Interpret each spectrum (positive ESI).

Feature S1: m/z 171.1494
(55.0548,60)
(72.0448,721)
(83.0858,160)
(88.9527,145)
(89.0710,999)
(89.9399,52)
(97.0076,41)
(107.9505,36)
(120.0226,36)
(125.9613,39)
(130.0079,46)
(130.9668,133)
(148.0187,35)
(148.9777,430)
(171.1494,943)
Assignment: Likely formula C9H18N2O ([M+H]+, ion C9H19N2O+). Observed at 4.1 min.
Structure candidates for C9H18N2O [M+H]+, most likely first: 3-Cyclohexyl-1,1-dimethylurea, CN(C)C(=O)NC1CCCCC1, p=0.49 | something else, p=0.51
Assigned peaks: 171.1494 precursor | 89.0710 C3H9N2O+ (loss of C6H10) | 83.0858 C6H11+ (loss of C3H8N2O) | 72.0448 C3H6NO+ (loss of C6H13N) | 55.0548 C4H7+ (loss of C5H12N2O)

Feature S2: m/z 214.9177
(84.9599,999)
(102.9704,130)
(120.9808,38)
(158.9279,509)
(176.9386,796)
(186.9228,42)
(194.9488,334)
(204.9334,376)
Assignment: Reads as inorganic or metal-containing ion. Observed at 4.2 min.

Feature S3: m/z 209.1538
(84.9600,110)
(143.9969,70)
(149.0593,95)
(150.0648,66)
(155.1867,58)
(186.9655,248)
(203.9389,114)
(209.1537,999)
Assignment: Ion formula probably C13H21O2+. A better scan would help confirm this. Observed at 4.2 min.

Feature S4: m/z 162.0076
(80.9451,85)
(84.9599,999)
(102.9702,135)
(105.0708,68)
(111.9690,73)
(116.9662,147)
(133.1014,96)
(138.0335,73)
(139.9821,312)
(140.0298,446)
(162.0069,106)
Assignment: Reads as inorganic or metal-containing ion. Observed at 4.2 min.

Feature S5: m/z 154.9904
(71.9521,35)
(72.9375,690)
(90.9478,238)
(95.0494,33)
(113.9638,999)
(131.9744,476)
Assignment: Reads as inorganic or metal-containing ion. Observed at 4.2 min.

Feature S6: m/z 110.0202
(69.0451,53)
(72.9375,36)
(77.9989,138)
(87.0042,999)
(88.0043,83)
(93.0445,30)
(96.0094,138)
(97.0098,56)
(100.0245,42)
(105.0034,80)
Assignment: Probably not a sample metabolite as such: magnesium adduct ion, MgC2H4N3O+. A better scan would help confirm this. Observed at 4.2 min.

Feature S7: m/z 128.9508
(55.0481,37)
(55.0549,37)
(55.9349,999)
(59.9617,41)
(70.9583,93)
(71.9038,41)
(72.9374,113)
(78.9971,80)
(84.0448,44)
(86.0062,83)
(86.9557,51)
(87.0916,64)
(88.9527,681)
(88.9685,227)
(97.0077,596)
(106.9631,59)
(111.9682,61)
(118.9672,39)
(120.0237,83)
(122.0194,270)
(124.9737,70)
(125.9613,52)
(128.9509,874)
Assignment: Reads as inorganic or metal-containing ion. Observed at 4.3 min.

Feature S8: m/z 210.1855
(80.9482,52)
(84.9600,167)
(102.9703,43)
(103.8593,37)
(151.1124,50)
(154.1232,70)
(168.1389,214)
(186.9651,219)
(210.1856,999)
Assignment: Ion formula probably C13H24NO+. A better scan would help confirm this. Observed at 4.3 min.

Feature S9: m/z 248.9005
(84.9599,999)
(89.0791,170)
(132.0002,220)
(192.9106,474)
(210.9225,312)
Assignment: Reads as inorganic or metal-containing ion. Observed at 4.3 min.

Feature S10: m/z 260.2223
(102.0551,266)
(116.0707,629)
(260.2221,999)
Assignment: Likely formula C14H29NO3 ([M+H]+, ion C14H30NO3+). Observed at 4.4 min.
Assigned peaks: 260.2221 precursor | 116.0707 C5H10NO2+ (loss of C9H20O) | 102.0551 C4H8NO2+ (loss of C10H22O)

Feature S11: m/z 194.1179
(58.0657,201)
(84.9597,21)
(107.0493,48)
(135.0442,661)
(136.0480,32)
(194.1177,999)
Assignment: [M]+ of C11H16NO2; best candidate, uncertain: (4-carboxyphenyl)methyl-trimethylazanium, C[N+](C)(C)Cc1ccc(C(=O)O)cc1. Observed at 4.6 min.
Structure candidates for C11H16NO2 [M]+, most likely first: (4-carboxyphenyl)methyl-trimethylazanium, C[N+](C)(C)Cc1ccc(C(=O)O)cc1, p=0.58 | (3-carboxyphenyl)methyl-trimethylazanium, C[N+](C)(C)Cc1cccc(C(=O)O)c1, p=0.06 | something else, p=0.36
Assigned peaks: 194.1177 precursor | 135.0442 C8H7O2+ (loss of C3H9N) | 107.0493 C7H7O+ (loss of C4H9NO) | 58.0657 C3H8N+ (loss of C8H8O2)

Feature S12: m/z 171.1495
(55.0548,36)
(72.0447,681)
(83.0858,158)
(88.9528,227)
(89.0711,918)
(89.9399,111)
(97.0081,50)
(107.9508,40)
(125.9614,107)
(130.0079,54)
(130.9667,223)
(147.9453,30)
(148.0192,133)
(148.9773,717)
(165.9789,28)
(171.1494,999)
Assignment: Likely formula C9H18N2O ([M+H]+, ion C9H19N2O+). Observed at 4.6 min.
Structure candidates for C9H18N2O [M+H]+, most likely first: 3-Cyclohexyl-1,1-dimethylurea, CN(C)C(=O)NC1CCCCC1, p=0.49 | something else, p=0.51
Assigned peaks: 171.1494 precursor | 89.0711 C3H9N2O+ (loss of C6H10) | 83.0858 C6H11+ (loss of C3H8N2O) | 72.0447 C3H6NO+ (loss of C6H13N)

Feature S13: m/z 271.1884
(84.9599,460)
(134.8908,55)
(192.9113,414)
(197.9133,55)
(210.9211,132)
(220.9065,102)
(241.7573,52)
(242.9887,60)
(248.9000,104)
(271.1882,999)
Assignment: Reads as inorganic or metal-containing ion. Observed at 4.6 min.

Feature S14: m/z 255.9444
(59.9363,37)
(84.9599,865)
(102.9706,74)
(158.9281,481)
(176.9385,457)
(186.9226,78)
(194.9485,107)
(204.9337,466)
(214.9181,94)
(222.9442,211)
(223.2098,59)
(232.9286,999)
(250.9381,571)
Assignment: Reads as inorganic or metal-containing ion. Observed at 4.6 min.

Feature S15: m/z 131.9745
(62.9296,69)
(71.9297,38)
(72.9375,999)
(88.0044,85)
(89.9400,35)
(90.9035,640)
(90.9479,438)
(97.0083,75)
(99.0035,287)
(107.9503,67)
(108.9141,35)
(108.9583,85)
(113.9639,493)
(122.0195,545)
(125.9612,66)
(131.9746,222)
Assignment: Reads as inorganic or metal-containing ion. Observed at 4.7 min.

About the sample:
Organism or sample type: Homo sapiens
Mass spectrometer: Q Exactive
This injection: time: 19:00 h; extract: 80% methanol; material: saliva
Data set: SEED - Saliva Dataset
